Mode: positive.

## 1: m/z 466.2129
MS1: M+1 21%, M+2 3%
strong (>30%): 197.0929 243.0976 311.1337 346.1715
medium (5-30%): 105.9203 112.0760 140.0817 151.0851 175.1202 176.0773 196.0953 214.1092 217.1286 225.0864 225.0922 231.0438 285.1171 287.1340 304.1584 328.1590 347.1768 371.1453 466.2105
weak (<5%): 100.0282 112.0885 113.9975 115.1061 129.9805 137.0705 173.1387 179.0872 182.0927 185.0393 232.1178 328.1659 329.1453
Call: Candidate ion formulas, none certain: C17H32N5O10+ (score 0.08, explains 92%). Fragments with one fitting formula: 140.0817 C6H10N3O+, 112.0760 C6H10NO+. Eluted at 12.9 min. CE 15.

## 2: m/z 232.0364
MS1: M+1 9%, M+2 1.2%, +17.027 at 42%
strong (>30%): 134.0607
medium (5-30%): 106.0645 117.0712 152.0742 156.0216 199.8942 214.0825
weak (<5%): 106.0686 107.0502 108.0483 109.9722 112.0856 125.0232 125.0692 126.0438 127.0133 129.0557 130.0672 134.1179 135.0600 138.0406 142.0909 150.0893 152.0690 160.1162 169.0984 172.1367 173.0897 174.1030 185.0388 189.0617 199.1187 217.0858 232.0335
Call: Tentative composition C8H11NO5P+. Confidence 0.84. Eluted at 13.0 min. CE 15.
Fragment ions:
106.0645: C7H8N+
107.0502: C7H7O+
134.0607: C8H8NO+ (loss of H3PO4)
Candidates, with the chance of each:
Pyridoxine phosphate, Cc1ncc(COP(=O)(O)O)c(CO)c1O as [M+H-H2O]+: 0.46
C=C1C(=O)C(C)=NC=C1COP(=O)(O)O as [M+H]+: 0.04
something else: 0.50

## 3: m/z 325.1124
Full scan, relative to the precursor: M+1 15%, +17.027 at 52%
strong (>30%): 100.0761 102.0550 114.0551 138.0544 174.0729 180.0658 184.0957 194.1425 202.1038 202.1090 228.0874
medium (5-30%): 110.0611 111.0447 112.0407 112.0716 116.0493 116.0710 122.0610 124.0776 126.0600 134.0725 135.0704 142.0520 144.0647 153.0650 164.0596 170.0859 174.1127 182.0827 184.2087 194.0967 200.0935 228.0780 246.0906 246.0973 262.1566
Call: Fragments with one fitting formula: 122.0610 C7H8NO+, 116.0710 C5H10NO2+, 116.0493 C8H6N+, 114.0551 C5H8NO2+, 111.0447 C6H7O2+, 102.0550 C4H8NO2+, 100.0761 C5H10NO+. Eluted at 12.8 min. CE 15.

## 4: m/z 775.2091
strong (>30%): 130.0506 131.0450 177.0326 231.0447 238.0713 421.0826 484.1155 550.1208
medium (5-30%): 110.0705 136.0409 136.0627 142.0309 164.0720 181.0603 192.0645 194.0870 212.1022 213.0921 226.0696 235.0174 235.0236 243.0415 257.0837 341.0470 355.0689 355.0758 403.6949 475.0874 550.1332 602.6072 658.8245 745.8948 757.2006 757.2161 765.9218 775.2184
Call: Fragments with one fitting formula: 130.0506 C5H8NO3+. The spectrum may be mixed. Eluted at 12.9 min. CE 15.

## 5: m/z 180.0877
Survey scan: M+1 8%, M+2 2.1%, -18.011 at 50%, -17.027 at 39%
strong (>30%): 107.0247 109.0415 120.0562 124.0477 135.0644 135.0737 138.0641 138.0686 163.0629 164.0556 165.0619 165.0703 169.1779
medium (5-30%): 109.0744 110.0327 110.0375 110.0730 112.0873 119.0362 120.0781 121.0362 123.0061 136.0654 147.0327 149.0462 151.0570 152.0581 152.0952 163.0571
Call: Tentative composition C7H10N5O+. Much of the strong signal is not assigned to this ion. Eluted at 12.7 min. CE 15.

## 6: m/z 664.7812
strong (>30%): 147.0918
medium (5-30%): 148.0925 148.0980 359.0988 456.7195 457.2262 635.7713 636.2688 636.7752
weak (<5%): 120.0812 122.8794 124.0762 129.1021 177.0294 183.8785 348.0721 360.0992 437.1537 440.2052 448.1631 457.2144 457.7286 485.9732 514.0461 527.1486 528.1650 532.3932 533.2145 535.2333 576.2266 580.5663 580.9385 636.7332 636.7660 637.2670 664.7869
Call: Reads as multiply charged ion. Another ion of the same compound would help confirm this. Confidence 0.90. The spectrum may be mixed. Eluted at 12.8 min. CE 15.

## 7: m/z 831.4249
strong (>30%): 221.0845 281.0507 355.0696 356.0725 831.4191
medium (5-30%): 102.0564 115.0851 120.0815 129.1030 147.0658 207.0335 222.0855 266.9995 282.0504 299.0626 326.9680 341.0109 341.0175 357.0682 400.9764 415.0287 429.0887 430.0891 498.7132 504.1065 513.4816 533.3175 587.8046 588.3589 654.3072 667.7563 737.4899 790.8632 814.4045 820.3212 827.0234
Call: Fragments with one fitting formula: 129.1030 C6H13N2O+, 120.0815 C8H10N+. The spectrum may be mixed. Eluted at 13.0 min. CE 15.

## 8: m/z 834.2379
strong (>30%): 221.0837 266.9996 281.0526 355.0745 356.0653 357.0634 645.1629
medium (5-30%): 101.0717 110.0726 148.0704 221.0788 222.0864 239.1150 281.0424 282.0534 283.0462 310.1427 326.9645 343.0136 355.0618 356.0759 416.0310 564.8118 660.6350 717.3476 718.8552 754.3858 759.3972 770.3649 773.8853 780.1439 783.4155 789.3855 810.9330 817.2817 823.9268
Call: Reads as siloxane background ion. A better scan would help confirm this. Confidence 0.93. The spectrum may be mixed. Eluted at 13.0 min. CE 15.

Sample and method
Instrument: Waters SYNAPT G2-S
